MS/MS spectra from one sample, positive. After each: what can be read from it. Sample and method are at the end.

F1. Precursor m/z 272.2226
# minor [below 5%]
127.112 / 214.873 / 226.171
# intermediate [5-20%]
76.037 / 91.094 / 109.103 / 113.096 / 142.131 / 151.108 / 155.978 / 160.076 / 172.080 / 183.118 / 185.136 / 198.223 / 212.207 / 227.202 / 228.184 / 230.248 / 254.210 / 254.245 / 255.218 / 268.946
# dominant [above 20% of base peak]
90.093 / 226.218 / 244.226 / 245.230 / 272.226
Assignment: Losses from the precursor: CH3NO to 227.202, CH2O2 to 226.218, C2H2O3 to 198.223. By mass alone: 90.093 C4H12NO+. Retention time: 5.9 min.

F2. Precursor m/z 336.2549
# minor [below 5%]
81.069 / 165.163 / 217.162 / 252.197 [C15H26NO2+ (C5H8O lost)] / 319.228 [C20H31O3+ (NH3 lost)]
# intermediate [5-20%]
119.088 / 133.102 / 136.110 / 150.093 [C9H12NO+] / 157.131 / 164.108 [C10H14NO+] / 171.120 / 176.146 / 217.142 / 234.182 / 249.153 / 263.222 / 280.199 / 280.234 / 294.243 [C18H32NO2+ (C2H2O lost)] / 314.777 / 318.176 / 320.233 / 334.302
# dominant [above 20% of base peak]
138.128 [C9H16N+] / 262.217 [C17H28NO+ (C3H6O2 lost)] / 318.243 [C20H32NO2+ (H2O lost)] / 336.257 [C20H34NO3+ (precursor)]
Assignment: Ion C20H34NO3+, likely [M+H]+ of C20H33NO3; structure open. Estimated probability 0.83. Retention time: 6.0 min.

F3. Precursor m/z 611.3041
# intermediate [5-20%]
80.054 / 87.045 [C4H7O2+] / 102.069 / 124.083 / 144.078 / 146.094 / 147.114 / 159.117 [C12H15+] / 161.133 [C12H17+] / 166.090 / 168.105 / 188.103 / 221.140 [C10H21O5+] / 232.129 / 243.150 / 265.161 [C19H21O+] / 371.219 [C21H32NaO4+] / 431.241 [C23H36NaO6+] / 491.264 / 492.267 / 552.286 / 608.388 / 609.330
# dominant [above 20% of base peak]
89.061 [C4H9O2+] / 133.086 / 177.115 / 551.282 [C27H44NaO10+ (C2H4O2 lost)] / 611.306 [C29H48NaO12+ (precursor)]
Assignment: Ion formula probably C29H48NaO12+. A better scan would help confirm this. Estimated probability 0.79. Retention time: 6.0 min.

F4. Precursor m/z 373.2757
# minor [below 5%]
121.102 [C9H13+] / 123.081 [C8H11O+] / 139.109 / 141.126 / 145.100 / 147.114 / 149.133 [C11H17+] / 159.114 / 169.159 [C11H21O+] / 173.134 [C13H17+] / 179.143 [C12H19O+] / 183.137 / 184.141 / 195.140 [C12H19O2+] / 227.141 / 229.144 / 251.233 / 279.232 [C18H31O2+ (C6H6O lost)] / 319.244 [C24H31+ (3 H2O lost)] / 337.255 [C24H33O+ (2 H2O lost)] / 354.274 / 356.268 / 371.261
# intermediate [5-20%]
97.066 [C6H9O+] / 109.065 [C7H9O+] / 353.268 / 355.263 [C24H35O2+ (H2O lost)]
# dominant [above 20% of base peak]
373.273 [C24H37O3+ (precursor)]
Assignment: Ion formula C24H37O3+; adduct and structure open. Class: Steroids and steroid derivatives. A better scan would help confirm this. Estimated probability 0.95. Retention time: 6.0 min.
Ranked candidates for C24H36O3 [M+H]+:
CC(=O)OCC(C)C1CCC2C3CCC4=CC(=O)CCC4(C)C3CCC12C, p=0.09
CC(C)OCC(=O)C1CCC2C3CCC4=CC(=O)CCC4(C)C3CCC12C, p=0.03
CCC(OC(C)=O)C1CCC2C3CCC4=CC(=O)CCC4(C)C3CCC12C, p=0.03
not listed, p=0.85

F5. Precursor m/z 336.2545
# minor [below 5%]
99.081 / 108.080 / 140.146 / 141.160 / 146.100 / 153.126 / 177.128 / 192.131 / 220.173 / 235.134 / 278.205 / 319.229 / 334.230
# intermediate [5-20%]
107.087 / 133.102 / 150.096 / 164.108 [C10H14NO+] / 234.186 [C15H24NO+] / 234.218 / 247.219 / 281.236 / 294.242 / 295.248 / 318.245 [C20H32NO2+ (H2O lost)]
# dominant [above 20% of base peak]
262.217 [C17H28NO+ (C3H6O2 lost)] / 263.217 / 280.229 [C17H30NO2+ (C3H4O lost)] / 336.255 [C20H34NO3+ (precursor)]
Assignment: Ion formula probably C20H34NO3+. Estimated probability 0.86. Retention time: 6.0 min.

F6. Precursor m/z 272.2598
# minor [below 5%]
85.102 [C6H13+] / 86.062 / 88.077 / 91.095 / 102.095 / 109.100 / 163.109 / 165.164 / 178.990 / 197.050 / 213.243 / 227.225 / 230.201 / 244.194 / 255.236 / 256.256 / 270.253
# intermediate [5-20%]
90.092 [C4H12NO+] / 212.237 / 226.219 [C14H28NO+ (C2H6O lost)] / 231.251 / 244.232 / 245.232 / 254.206 / 254.250 [C16H32NO+ (H2O lost)]
# dominant [above 20% of base peak]
230.248 [C14H32NO+ (C2H2O lost)] / 272.260
Assignment: Ion formula probably C16H34NO2+. A better scan would help confirm this. Estimated probability 0.86. Retention time: 6.0 min.

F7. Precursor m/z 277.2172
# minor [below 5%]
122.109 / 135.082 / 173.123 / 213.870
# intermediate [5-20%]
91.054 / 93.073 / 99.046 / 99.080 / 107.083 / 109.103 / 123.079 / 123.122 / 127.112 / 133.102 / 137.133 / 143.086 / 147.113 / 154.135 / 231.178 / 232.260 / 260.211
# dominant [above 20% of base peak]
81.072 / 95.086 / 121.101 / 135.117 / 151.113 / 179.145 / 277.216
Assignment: Ion formula C18H29O2+; adduct and structure open. Retention time: 6.0 min.

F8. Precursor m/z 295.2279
# minor [below 5%]
105.071 [C8H9+] / 119.085 / 133.102 / 136.120 / 137.097 / 141.091 / 147.116 / 163.149 / 259.205 / 279.224
# intermediate [5-20%]
79.055 [C6H7+] / 81.070 [C6H9+] / 93.070 [C7H9+] / 95.085 [C7H11+] / 107.086 [C8H11+] / 121.102 [C9H13+] / 149.132 [C11H17+] / 151.112 [C10H15O+] / 161.133 [C12H17+] / 163.112 [C11H15O+] / 180.146 / 235.170 [C15H23O2+ (C3H8O lost)] / 295.228 [C18H31O3+ (precursor)]
# dominant [above 20% of base peak]
99.081 [C6H11O+] / 135.118 [C10H15+] / 179.144 [C12H19O+] / 277.217 [C18H29O2+ (H2O lost)] / 278.220
Assignment: Tentatively the lipid FA 18:3;O (C18H30O3, [M+H]+). Estimated probability 0.52. Retention time: 6.0 min.

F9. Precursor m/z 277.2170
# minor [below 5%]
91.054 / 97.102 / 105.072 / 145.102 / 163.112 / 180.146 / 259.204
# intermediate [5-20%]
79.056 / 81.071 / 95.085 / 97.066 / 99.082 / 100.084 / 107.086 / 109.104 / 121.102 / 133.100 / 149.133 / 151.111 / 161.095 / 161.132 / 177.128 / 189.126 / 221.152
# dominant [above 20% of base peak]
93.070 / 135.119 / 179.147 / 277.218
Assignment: Ion formula C18H29O2+; adduct and structure open. A better scan would help confirm this. Retention time: 6.0 min.

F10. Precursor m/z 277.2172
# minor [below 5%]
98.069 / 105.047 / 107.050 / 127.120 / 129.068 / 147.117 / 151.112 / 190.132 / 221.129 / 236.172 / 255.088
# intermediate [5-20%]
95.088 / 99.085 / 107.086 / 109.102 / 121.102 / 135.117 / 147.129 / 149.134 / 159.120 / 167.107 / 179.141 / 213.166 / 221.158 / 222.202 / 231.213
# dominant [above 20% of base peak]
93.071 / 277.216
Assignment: Ion formula probably C18H29O2+. Retention time: 6.0 min.

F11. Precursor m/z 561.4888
# intermediate [5-20%]
102.069 / 135.118 [C10H15+] / 149.090 / 151.116 / 165.089 / 166.090 / 168.110 / 175.101 / 178.116 / 188.104 / 207.959 / 221.140 / 279.832 / 282.206 / 293.247 [C19H33O2+] / 321.273 / 333.210 / 405.377 [C27H49O2+] / 481.261 / 559.314 / 559.366
# dominant [above 20% of base peak]
85.101 [C6H13+] / 89.060 / 124.081 / 133.087 / 177.112 / 199.130 / 561.491 [C36H65O4+ (precursor)]
Assignment: Ion formula probably C36H65O4+. Estimated probability 0.60. Retention time: 6.0 min.

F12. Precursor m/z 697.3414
# minor [below 5%]
87.042 / 124.082 / 147.118 [C11H15+] / 243.152 / 247.211 / 318.213 / 457.255 [C25H38NaO6+] / 553.537 / 635.346 [C32H52NaO11+ (CH2O3 lost)]
# intermediate [5-20%]
80.055 / 89.060 [C4H9O2+] / 144.076 / 173.130 / 177.112 / 188.105 / 221.137 / 255.213 [C19H27+] / 397.235 [C23H34NaO4+] / 517.280 [C27H42NaO8+] / 552.533 / 577.301 / 638.320 / 694.361 / 695.102 / 695.368
# dominant [above 20% of base peak]
133.088 / 637.325 / 697.342 [C33H54NaO14+ (precursor)]
Assignment: Ion formula probably C33H54NaO14+. A better scan would help confirm this. Estimated probability 0.81. Retention time: 6.1 min.

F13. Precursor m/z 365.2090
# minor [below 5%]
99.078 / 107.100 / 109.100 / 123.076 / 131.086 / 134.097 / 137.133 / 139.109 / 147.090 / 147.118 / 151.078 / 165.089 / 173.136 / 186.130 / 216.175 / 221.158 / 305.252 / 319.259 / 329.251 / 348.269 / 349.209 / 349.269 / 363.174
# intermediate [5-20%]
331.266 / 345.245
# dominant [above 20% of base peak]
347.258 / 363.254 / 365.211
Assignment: By mass alone: 147.118 C11H15+, 137.133 C10H17+, 134.097 C9H12N+, 131.086 C10H11+. Retention time: 6.1 min.

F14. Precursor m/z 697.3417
# minor [below 5%]
80.054 / 87.046 / 117.088 / 146.094 / 279.827 / 407.207 / 457.260 [C25H38NaO6+] / 539.273 / 695.786
# intermediate [5-20%]
89.060 [C4H9O2+] / 144.079 / 177.115 / 221.139 [C10H21O5+] / 232.130 / 247.205 / 255.216 / 291.235 [C19H31O2+] / 405.257 / 517.275 / 577.298 [C29H46NaO10+] / 638.320 / 694.764 / 695.109 / 695.362 / 695.445
# dominant [above 20% of base peak]
133.087 / 637.320 [C31H50NaO12+ (C2H4O2 lost)] / 697.341 [C33H54NaO14+ (precursor)]
Assignment: Ion formula probably C33H54NaO14+. A better scan would help confirm this. Estimated probability 0.81. Retention time: 6.1 min.

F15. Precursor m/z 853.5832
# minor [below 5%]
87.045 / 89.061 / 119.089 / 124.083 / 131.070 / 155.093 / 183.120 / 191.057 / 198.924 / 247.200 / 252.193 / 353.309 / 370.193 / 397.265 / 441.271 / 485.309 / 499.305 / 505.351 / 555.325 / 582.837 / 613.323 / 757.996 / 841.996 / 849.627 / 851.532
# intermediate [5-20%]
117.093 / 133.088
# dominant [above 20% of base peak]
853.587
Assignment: Ion formula probably C42H86NaO15+. This ion alone may not settle the call. Retention time: 6.1 min.

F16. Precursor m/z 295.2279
# minor [below 5%]
81.070 / 93.071 / 95.086 / 97.102 / 105.071 / 109.103 / 125.098 / 135.117 / 147.118 / 153.090 / 161.136 / 163.148 / 171.116 / 179.143 [C12H19O+] / 207.138 / 241.195 / 259.205 [C18H27O+ (2 H2O lost)]
# intermediate [5-20%]
81.033 / 95.050 [C6H7O+] / 107.086 [C8H11+] / 133.101 / 165.129 [C11H17O+] / 231.210 / 249.221 / 295.228 [C18H31O3+ (precursor)]
# dominant [above 20% of base peak]
151.112 [C10H15O+] / 277.217 [C18H29O2+ (H2O lost)] / 278.220
Assignment: Tentatively the lipid FA 18:3;O (C18H30O3, [M+H]+). Estimated probability 0.67. Retention time: 6.1 min.

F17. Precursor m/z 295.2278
# minor [below 5%]
79.054 / 81.035 / 81.070 / 91.055 / 95.085 / 99.081 / 107.086 / 119.086 / 123.120 / 125.099 / 133.101 / 135.119 / 147.118 / 152.118 / 153.091 / 161.132 [C12H17+] / 163.148 / 165.128 / 179.144 / 189.119 / 231.212 [C17H27+ (CH2O2 + H2O lost)] / 295.225 [C18H31O3+ (precursor)]
# intermediate [5-20%]
109.100 / 249.219 / 259.206 [C18H27O+ (2 H2O lost)]
# dominant [above 20% of base peak]
151.112 [C10H15O+] / 277.216 [C18H29O2+ (H2O lost)] / 278.221
Assignment: Tentatively the lipid FA 18:3;O (C18H30O3, [M+H]+). Estimated probability 0.67. Retention time: 6.1 min.

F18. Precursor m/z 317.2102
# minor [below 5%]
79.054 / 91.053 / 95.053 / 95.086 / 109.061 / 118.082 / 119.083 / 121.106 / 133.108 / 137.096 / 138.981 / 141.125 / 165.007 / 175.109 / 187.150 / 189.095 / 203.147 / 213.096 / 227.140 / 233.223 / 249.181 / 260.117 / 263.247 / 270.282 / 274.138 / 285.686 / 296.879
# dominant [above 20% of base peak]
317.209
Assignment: Ion formula C18H30NaO3+; adduct and structure open. This ion alone may not settle the call. Retention time: 6.1 min.

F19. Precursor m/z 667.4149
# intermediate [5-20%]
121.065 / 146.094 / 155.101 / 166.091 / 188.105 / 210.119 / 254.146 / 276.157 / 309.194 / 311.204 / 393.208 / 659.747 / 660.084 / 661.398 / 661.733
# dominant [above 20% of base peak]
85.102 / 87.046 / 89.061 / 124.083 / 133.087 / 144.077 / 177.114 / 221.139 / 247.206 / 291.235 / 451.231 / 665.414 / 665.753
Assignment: By mass alone: 85.102 C6H13+. Retention time: 6.1 min.

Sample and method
Organism or sample type: Homo sapiens
MS platform: maXis
Study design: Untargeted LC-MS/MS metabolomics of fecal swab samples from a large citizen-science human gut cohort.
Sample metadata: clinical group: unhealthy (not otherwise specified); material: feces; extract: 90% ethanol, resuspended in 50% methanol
Data set: AmericanGut3K dataset
Tags: Fecal
